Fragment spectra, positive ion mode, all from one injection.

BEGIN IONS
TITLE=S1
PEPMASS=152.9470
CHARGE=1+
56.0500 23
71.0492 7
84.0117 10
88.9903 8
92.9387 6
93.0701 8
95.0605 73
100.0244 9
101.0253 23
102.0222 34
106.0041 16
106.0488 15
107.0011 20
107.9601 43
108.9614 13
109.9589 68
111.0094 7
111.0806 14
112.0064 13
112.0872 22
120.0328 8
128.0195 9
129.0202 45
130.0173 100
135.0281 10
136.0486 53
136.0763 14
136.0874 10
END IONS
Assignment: Not annotated. Retention 0.8 min.

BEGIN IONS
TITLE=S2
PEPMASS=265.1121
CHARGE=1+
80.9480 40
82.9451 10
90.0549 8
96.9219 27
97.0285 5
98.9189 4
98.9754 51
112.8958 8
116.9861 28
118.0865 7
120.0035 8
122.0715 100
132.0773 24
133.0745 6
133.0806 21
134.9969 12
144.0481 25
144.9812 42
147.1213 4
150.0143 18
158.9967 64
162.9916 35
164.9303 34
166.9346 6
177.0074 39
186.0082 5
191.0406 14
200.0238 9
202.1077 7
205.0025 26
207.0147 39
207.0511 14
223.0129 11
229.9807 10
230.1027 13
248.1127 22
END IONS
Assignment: Best ion formula, uncertain: C12H17N4OS+. Much of the strong signal is not assigned to this ion. Retention 0.6 min.

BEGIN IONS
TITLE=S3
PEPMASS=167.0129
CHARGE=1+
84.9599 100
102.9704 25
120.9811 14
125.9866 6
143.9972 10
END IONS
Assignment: Likely inorganic or metal-containing ion. (p = 0.80). Retention 2.6 min.

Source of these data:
Organism: Rattus norvegicus
Acquired on: Q Exactive
Sex: male
Project: Nicotine Feeding Response Metabolomics
Tags: nicotine, untargetted metabolomics
